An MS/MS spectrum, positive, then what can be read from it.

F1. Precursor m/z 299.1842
{93.072, 9} {95.082, 8} {105.067, 13} {109.105, 9} {120.034, 12} {121.100, 100}[C9H13+] {123.076, 18} {125.094, 7} {126.098, 6} {127.066, 7} {133.100, 18} {135.111, 7} {146.103, 7} {155.105, 8} {161.131, 64}[C12H17+] {162.135, 18} {175.997, 10} {178.108, 8} {179.137, 23} {203.105, 7}[C13H15O2+ (loss of C3H12O3)] {204.004, 6} {239.162, 28}[C14H23O3+ (loss of C2H4O2)] {243.181, 6} {252.977, 8} {277.903, 10} {279.105, 8} {282.286, 10} {297.168, 7}
Result: Tentative composition C16H27O5+. Retention time: 4.6 min.
Structure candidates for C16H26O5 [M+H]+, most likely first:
COC1OC(OC(C)=O)C23OCCC2C(C)CCC3C1C 0.38
CC(=O)OCCCC(=O)C1(C)CC(OC(C)=O)CC1(C)C 0.06
CC(=O)OC1CCC2(O)C(O)CCC(C)C2(C)C1C(C)=O 0.03
not listed 0.53

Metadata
Source: Homo sapiens
Acquired on: maXis
Study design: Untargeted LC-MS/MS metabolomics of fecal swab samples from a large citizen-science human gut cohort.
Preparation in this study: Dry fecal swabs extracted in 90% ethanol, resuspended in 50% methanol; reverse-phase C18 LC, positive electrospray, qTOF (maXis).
Clinical group: healthy
Extract: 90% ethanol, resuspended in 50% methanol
Material: feces
Dataset: AmericanGut3K dataset
